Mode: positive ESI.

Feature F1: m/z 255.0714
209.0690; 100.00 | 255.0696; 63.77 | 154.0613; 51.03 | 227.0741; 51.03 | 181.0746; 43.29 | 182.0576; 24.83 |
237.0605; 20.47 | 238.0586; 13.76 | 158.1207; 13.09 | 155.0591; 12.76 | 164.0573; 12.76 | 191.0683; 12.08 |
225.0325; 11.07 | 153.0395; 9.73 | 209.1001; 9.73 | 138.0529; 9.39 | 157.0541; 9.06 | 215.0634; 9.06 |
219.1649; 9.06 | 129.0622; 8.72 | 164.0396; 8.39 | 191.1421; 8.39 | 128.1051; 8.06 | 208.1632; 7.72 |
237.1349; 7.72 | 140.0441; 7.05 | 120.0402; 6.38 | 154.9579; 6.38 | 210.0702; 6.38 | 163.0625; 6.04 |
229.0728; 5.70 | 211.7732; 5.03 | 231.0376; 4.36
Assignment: Mass differences fit H2O to 237.0605. By mass alone: 140.0441 C5H6N3O2+. It comes off at 3.2 min.

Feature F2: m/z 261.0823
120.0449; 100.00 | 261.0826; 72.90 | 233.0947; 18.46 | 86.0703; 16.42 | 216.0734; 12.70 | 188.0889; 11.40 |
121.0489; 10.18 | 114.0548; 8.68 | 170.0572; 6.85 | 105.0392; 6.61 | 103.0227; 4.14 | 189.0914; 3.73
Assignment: Ranked ion formulas (unconfirmed): C8H13N4O6+ 0.11. By mass alone: 86.0703 C3H8N3+. It comes off at 2.8 min.

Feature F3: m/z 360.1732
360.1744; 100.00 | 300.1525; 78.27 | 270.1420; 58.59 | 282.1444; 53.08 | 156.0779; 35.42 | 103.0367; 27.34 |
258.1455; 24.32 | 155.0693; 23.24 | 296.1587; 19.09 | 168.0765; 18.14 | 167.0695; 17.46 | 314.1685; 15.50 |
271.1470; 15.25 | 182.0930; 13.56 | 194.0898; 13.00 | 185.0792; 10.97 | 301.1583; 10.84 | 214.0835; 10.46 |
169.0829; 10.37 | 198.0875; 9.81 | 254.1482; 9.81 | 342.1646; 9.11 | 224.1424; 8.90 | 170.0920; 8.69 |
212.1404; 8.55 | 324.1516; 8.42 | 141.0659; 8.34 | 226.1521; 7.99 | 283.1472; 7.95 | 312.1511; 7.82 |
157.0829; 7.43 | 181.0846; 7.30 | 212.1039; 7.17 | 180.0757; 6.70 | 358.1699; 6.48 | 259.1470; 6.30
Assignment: Ranked ion formulas (unconfirmed): C13H27N3NaO7+ 0.13. Mass differences fit 2 H2O to 324.1516, C2H4O2 to 300.1525. It comes off at 3.2 min.

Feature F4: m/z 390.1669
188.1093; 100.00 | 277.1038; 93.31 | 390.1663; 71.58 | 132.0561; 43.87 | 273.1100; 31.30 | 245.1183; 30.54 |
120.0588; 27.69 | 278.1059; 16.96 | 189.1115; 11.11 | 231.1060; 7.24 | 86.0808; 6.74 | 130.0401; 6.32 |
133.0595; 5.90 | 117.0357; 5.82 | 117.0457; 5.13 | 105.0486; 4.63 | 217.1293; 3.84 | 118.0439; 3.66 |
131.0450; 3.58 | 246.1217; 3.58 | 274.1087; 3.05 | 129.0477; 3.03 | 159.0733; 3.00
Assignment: Ranked ion formulas (unconfirmed): C16H28N3O6S+ 0.09. It comes off at 3.0 min.

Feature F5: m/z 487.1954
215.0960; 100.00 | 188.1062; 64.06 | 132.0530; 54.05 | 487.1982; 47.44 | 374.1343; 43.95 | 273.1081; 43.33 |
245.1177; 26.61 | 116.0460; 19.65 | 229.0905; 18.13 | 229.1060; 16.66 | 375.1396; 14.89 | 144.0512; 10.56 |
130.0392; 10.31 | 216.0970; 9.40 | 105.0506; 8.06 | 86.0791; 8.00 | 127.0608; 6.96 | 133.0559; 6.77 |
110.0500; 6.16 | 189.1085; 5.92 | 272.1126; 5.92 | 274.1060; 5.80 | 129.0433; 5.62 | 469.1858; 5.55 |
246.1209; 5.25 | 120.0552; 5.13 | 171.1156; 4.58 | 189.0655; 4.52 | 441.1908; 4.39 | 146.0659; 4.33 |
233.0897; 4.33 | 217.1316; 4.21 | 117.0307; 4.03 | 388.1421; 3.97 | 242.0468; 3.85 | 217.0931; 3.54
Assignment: Ranked ion formulas (unconfirmed): C25H26F3N4O3+ 0.10. It comes off at 3.0 min.

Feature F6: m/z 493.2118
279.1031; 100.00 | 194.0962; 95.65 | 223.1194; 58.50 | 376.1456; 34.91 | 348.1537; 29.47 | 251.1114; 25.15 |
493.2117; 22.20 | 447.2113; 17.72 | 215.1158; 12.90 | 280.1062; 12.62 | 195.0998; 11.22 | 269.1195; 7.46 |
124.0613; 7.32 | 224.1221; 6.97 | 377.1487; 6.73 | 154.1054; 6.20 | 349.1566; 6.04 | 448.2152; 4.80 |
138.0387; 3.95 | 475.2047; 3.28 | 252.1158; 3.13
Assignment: Ranked ion formulas (unconfirmed): C23H33N4O6S+ 0.15. It comes off at 3.1 min.

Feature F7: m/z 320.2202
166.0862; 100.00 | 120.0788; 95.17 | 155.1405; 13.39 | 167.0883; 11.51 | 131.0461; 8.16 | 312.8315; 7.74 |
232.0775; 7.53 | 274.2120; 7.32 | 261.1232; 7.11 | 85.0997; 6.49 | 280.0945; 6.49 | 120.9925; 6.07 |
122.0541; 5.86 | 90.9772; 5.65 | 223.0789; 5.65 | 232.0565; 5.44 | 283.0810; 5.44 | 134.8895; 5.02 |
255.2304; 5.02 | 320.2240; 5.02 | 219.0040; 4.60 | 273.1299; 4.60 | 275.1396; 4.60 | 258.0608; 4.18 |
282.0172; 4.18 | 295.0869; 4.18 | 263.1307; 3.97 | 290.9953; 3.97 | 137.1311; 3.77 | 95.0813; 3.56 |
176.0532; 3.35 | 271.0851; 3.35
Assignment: Ion formula C19H30NO3+; adduct and structure open. This scan alone may not settle the call. It comes off at 4.5 min.

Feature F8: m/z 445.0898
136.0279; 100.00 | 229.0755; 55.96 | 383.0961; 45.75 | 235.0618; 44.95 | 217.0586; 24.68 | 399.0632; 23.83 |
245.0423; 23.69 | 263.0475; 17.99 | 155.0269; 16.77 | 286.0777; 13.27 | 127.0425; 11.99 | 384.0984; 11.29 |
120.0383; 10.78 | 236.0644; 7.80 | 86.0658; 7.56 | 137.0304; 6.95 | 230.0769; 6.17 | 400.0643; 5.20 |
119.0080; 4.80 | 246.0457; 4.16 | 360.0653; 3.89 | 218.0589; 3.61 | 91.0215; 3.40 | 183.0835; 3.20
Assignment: Tentative composition C26H13N4O4+. May be an in-source fragment. It comes off at 2.8 min.

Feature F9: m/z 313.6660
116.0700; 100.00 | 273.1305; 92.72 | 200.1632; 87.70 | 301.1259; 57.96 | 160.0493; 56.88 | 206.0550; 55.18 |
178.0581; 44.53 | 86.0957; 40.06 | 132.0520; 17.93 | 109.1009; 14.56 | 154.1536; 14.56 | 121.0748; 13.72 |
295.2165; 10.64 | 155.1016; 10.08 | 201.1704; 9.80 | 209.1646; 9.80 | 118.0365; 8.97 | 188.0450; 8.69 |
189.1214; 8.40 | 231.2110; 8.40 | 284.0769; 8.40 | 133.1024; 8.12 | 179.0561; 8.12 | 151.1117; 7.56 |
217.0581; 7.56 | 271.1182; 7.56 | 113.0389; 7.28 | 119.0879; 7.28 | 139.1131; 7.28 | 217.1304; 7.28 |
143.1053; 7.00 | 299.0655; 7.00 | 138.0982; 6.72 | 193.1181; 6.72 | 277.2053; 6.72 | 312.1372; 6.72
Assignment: By mass alone: 113.0389 C9H5+, 109.1009 C8H13+, 86.0957 C5H12N+. Possible markers: 86.0957 (leucine or isoleucine immonium). It comes off at 3.2 min.

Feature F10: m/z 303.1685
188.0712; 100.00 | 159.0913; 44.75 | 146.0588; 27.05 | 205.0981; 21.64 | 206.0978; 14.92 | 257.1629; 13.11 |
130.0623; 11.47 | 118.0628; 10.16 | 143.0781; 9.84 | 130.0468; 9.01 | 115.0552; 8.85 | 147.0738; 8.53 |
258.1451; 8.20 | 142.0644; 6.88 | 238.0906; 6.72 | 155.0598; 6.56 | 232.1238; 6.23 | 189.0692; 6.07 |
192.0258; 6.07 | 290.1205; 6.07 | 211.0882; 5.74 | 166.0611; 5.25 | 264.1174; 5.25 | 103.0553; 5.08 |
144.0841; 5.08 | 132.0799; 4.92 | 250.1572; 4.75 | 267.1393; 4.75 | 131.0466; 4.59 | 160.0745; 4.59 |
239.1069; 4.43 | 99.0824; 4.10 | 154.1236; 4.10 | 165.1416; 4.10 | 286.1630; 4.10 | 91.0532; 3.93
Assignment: Ion formula C17H23N2O3+; adduct and structure open. This scan alone may not settle the call. It comes off at 3.2 min.

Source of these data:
Species named by the depositors: Homo sapiens
Acquired on: maXis
Study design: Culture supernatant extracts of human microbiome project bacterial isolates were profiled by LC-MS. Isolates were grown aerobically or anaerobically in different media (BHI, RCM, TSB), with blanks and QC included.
This injection: strain: Clostridiales bacterium Strain 3 1 39B/D5; extract: SPE, 100% methanol elution; material: culture supernatant; setting: anaerobic; medium: tryptic soy broth; method: C18 reverse phase, positive ESI, maXis Impact HD
Title: HMP cultures full set
